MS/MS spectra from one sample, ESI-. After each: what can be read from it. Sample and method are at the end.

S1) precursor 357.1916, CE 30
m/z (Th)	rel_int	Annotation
59.0139	1000	C2H3O2-
357.1862	271
54.9005	247
121.1549	227
71.0867	225	C5H11-
242.2618	216
269.8406	213
Assignment: Ion formula C18H29O7-; adduct and structure open. This scan alone may not settle the call. Confidence 0.97. The spectrum may be mixed. Elutes at 81 s.

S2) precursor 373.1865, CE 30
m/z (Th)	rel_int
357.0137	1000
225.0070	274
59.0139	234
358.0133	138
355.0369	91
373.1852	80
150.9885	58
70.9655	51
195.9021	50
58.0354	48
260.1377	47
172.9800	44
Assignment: Ion formula C18H29O8-; adduct and structure open. This scan alone may not settle the call. Much of the strong signal is not assigned to this ion. The spectrum may be mixed. Elutes at 81 s.

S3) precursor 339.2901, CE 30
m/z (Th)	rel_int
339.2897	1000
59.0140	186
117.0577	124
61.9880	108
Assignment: Ion formula probably C21H39O3-. This scan alone may not settle the call. The spectrum may be mixed. Elutes at 81 s.

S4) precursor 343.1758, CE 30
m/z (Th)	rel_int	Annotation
59.0139	1000	C2H3O2-
87.0085	269	C3H3O3-
149.0997	263
106.9924	250
218.8113	220
54.0077	217
99.0457	215	C5H7O2-
92.0431	214
257.1868	201
Assignment: Ion formula probably C17H27O7-. Confidence 0.69. The spectrum may be mixed. Elutes at 81 s.

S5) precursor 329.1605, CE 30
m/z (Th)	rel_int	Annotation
59.0139	1000	C2H3O2-
329.1622	749	C16H25O7- precursor
87.0087	253	C3H3O3-
143.0714	210	C7H11O3- (loss of C9H14O4)
165.9440	180
56.0342	177
Assignment: Ion formula probably C16H25O7-. Confidence 0.62. The spectrum may be mixed. Elutes at 81 s.

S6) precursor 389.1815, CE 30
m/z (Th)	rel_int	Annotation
59.0137	1000	C2H3O2-
381.9767	133
142.8531	130
103.0039	121	C3H3O4-
139.0974	113
Assignment: Ion formula probably C18H29O9-. Confidence 0.85. Elutes at 81 s.

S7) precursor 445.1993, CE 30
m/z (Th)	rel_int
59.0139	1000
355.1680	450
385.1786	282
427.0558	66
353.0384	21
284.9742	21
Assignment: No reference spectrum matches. Ranked ion formulas (unconfirmed): C21H34O8P- 0.83. The first would be C21H35O8P as [M-H]-. Assuming C21H34O8P-: fragments: 385.1786 C19H30O6P-, 355.1680 C18H28O5P-, 59.0139 C2H3O2-. Mass differences fit C2H4O2 to 385.1786. Elutes at 82 s.

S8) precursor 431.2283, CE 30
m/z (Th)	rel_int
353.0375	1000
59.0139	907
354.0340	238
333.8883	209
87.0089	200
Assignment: Ion formula probably C21H35O9-. This scan alone may not settle the call. Much of the strong signal is not assigned to this ion. The spectrum may be mixed. Elutes at 81 s.

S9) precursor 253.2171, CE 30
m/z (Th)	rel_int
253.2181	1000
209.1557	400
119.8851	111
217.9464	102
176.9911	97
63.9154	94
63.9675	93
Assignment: Ion formula probably C16H29O2-. The spectrum may be mixed. Elutes at 81 s.

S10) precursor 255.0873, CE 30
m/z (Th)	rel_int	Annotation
173.0448	1000	C7H9O5- (loss of C5H6O)
255.0868	752	C12H15O6- precursor
87.0085	689	C3H3O3- (loss of C9H12O3)
196.7777	472
Assignment: Ion formula probably C12H15O6-. Confidence 0.85. The spectrum may be mixed. Elutes at 81 s.

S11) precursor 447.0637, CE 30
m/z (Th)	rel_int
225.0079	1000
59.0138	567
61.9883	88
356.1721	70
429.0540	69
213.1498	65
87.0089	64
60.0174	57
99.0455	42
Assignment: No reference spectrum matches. No confident formula. The spectrum may be mixed. Elutes at 82 s.

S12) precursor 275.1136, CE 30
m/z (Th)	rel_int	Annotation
59.0139	1000	C2H3O2-
275.1154	494	C12H19O7- precursor
87.0088	428	C3H3O3- (loss of C9H16O4)
143.0704	419	C7H11O3- (loss of C5H8O4)
107.0615	319
217.0309	314
Assignment: Ion formula probably C12H19O7-. Confidence 0.72. The spectrum may be mixed. Elutes at 82 s.

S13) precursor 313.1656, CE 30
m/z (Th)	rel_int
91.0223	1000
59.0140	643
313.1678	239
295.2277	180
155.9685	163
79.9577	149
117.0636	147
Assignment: Ion formula probably C16H25O6-. This scan alone may not settle the call. The spectrum may be mixed. Elutes at 82 s.

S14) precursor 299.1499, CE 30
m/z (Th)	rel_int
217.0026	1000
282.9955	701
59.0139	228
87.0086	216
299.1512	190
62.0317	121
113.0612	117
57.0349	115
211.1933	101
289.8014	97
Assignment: Ion formula probably C15H23O6-. This ion alone may not settle the call. The spectrum may be mixed. Elutes at 81 s.

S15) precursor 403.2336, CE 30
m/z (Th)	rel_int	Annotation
59.0139	1000	C2H3O2-
87.0089	489	C3H3O3-
349.9095	332
118.0136	239
Assignment: Ion formula probably C20H35O8-. Confidence 0.72. The spectrum may be mixed. Elutes at 82 s.

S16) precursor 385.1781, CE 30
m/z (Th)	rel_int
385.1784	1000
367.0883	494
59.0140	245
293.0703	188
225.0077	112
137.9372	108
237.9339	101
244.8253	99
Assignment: Ion formula C20H30ClO5-; adduct and structure open. This ion alone may not settle the call. The spectrum may be mixed. Elutes at 81 s.

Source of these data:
Sample origin: Caenorhabditis elegans
Acquired on: Thermo Orbitrap ID-X Tribrid
Preparation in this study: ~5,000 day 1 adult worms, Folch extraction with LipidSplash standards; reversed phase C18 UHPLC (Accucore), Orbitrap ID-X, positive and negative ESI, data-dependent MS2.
Material: whole worms (day 1 adults)
Method: negative mode lipidomics, C18
Time: day 1 adult
Medium: NGM plates with OP50, 51 mM NaCl
Genotype: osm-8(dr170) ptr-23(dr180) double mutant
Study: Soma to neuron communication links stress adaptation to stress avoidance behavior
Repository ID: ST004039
